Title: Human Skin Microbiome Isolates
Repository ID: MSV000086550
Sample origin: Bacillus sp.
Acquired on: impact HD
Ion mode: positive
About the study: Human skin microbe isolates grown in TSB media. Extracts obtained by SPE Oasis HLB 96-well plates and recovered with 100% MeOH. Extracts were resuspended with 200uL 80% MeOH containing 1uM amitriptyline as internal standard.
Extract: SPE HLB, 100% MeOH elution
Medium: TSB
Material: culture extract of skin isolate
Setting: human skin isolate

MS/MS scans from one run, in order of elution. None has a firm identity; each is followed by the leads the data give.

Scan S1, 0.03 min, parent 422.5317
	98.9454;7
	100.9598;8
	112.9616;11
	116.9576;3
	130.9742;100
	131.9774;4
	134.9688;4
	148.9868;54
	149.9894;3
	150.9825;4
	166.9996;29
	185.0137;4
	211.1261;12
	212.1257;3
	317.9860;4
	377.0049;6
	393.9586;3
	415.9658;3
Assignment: Likely inorganic or metal-containing ion.

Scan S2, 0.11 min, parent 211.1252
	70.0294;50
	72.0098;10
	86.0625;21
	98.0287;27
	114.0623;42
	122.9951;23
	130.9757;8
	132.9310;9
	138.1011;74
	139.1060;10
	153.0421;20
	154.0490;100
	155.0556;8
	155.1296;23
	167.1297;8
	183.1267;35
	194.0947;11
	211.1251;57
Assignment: No formula scored well. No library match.

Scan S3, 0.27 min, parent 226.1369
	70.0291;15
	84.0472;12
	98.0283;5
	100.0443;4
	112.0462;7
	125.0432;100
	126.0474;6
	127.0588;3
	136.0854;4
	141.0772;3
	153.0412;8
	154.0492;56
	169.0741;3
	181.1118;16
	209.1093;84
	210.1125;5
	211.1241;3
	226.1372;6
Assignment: Neutral losses: NH3 to 209.1093. No formula scored well. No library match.

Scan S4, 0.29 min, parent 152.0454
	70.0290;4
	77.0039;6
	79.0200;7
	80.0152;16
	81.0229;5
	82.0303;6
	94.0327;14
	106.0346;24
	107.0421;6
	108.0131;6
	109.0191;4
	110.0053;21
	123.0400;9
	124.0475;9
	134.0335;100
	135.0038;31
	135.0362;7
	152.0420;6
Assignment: Best ion formula, uncertain: C6H6N3O2+. This scan alone may not settle the call. Much of the strong signal is not assigned to this ion.

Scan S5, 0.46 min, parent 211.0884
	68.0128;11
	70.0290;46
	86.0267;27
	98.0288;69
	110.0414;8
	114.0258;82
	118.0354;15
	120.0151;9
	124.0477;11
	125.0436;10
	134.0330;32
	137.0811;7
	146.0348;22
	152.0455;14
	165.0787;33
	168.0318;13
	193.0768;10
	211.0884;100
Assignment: Neutral losses: H2O to 193.0768. Small ions: 137.0811 C5H13O4+, 70.0290 C3H4NO+, 68.0128 C3H2NO+. No formula scored well. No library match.

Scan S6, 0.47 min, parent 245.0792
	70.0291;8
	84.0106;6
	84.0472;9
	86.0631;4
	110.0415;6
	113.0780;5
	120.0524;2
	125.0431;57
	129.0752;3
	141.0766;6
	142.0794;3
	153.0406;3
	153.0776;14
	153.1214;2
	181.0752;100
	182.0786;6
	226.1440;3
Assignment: Small ions: 141.0766 C5H9N4O+, 70.0291 C3H4NO+. No formula scored well. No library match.

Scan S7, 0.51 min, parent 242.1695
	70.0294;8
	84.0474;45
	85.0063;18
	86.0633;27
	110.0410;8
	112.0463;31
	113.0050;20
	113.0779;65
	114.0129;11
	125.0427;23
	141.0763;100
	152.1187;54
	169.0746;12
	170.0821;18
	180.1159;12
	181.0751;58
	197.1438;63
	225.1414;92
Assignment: Neutral losses: NH3 to 225.1414. No formula scored well. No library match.

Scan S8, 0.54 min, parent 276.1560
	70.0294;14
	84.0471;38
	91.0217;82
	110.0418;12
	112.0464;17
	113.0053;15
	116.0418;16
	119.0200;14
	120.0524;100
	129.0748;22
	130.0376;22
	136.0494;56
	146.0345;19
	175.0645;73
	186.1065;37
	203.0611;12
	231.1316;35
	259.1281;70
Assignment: Neutral losses: NH3 to 259.1281. No formula scored well. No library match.

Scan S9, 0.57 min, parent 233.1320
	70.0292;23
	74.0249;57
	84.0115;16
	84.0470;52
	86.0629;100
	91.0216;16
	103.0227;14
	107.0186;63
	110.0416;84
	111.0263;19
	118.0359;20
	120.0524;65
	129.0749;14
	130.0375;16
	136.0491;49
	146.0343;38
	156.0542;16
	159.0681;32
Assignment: Small ions: 70.0292 C3H4NO+. No formula scored well. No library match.

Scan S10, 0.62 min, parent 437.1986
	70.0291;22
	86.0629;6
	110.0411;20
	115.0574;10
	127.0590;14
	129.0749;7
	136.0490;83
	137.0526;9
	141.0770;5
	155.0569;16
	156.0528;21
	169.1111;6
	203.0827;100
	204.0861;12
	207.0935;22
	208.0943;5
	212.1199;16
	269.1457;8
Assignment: Small ions: 141.0770 C5H9N4O+, 70.0291 C3H4NO+. No formula scored well. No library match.

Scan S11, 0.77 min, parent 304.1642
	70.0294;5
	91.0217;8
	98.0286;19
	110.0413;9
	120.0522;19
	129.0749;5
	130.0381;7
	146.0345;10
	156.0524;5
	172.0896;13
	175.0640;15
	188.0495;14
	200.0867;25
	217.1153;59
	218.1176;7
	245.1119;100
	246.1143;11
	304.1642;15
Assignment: Probably not a sample metabolite as such: magnesium adduct ion, MgC14H29O3Cl+.

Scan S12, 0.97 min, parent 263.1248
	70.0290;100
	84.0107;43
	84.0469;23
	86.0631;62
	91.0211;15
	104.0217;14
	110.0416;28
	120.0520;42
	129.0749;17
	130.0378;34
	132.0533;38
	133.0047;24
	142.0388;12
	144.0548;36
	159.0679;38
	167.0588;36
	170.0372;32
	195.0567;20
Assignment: Small ions: 70.0290 C3H4NO+. No formula scored well. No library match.

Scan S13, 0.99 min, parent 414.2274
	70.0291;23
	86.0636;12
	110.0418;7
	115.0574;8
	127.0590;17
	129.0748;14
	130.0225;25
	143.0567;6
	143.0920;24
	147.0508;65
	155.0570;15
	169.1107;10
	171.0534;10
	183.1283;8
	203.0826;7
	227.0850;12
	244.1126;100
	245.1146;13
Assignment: Probably not a sample metabolite as such: magnesium adduct ion, MgC18H36N3O4S+.

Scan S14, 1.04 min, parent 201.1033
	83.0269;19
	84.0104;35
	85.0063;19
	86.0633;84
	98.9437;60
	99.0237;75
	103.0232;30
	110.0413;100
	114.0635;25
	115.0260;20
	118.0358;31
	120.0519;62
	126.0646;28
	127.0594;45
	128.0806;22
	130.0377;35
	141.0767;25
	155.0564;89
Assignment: No formula scored well. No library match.

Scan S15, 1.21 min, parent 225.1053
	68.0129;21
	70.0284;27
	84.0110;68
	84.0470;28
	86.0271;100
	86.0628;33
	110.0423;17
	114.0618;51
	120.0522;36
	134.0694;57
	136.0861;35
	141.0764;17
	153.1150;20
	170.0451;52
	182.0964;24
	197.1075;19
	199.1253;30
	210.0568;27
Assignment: Small ions: 70.0284 C3H4NO+, 68.0129 C3H2NO+. No formula scored well. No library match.

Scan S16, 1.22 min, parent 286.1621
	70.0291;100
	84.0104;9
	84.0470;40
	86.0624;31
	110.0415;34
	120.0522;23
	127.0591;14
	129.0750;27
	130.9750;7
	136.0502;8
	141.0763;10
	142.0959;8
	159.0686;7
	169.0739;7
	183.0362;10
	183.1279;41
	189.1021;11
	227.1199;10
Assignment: Small ions: 70.0291 C3H4NO+. No formula scored well. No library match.

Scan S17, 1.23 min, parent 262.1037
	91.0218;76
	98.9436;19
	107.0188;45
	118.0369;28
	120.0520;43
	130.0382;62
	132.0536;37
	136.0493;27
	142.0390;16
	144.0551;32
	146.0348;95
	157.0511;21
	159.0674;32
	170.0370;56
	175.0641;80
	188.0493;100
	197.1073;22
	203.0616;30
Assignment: Small ions: 157.0511 C8H5N4+. No formula scored well. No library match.

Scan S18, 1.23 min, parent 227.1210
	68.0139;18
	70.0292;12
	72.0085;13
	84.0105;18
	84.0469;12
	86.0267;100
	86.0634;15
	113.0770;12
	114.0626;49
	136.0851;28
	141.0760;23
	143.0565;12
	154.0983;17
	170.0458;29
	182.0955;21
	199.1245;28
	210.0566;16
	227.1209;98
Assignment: Neutral losses: CO to 199.1245. Small ions: 70.0292 C3H4NO+. No formula scored well. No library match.

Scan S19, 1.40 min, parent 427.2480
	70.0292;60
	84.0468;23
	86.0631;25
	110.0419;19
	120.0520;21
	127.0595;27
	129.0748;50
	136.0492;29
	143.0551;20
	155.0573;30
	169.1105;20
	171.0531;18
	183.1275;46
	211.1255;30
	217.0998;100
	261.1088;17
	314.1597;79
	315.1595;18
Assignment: Small ions: 70.0292 C3H4NO+. No formula scored well. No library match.

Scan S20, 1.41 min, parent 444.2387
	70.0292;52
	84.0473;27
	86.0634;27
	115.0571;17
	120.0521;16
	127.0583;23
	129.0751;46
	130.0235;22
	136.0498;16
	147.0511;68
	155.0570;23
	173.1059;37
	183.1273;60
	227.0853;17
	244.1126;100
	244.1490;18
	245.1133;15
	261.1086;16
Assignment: Small ions: 70.0292 C3H4NO+. No formula scored well. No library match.

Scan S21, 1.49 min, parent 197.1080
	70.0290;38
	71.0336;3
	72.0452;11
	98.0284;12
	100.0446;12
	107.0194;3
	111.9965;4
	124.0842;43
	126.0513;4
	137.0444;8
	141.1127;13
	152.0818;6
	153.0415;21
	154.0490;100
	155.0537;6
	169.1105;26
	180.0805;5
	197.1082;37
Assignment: No formula scored well. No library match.

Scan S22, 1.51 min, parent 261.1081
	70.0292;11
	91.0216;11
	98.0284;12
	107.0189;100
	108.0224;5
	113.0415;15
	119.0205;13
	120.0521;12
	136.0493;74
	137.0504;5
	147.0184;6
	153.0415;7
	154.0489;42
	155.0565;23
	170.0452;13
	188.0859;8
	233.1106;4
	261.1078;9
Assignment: Neutral losses: C3H9NO2 to 170.0452. Small ions: 70.0292 C3H4NO+. No formula scored well. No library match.

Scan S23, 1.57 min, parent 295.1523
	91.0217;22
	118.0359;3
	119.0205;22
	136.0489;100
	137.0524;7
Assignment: No formula scored well. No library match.

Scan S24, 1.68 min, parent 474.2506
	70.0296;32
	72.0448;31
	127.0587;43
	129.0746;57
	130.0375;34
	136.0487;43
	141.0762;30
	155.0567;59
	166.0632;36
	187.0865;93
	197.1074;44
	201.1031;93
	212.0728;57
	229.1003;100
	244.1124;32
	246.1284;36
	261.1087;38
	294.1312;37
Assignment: Small ions: 72.0448 C3H6NO+. No formula scored well. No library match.

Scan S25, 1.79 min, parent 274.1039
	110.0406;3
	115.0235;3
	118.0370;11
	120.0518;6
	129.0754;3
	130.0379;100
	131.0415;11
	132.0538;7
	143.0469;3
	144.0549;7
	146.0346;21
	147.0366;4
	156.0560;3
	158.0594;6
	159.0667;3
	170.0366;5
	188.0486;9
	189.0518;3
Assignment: Ranked ion formulas (unconfirmed): C10H16N3O6+ (37% of fragment height). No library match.
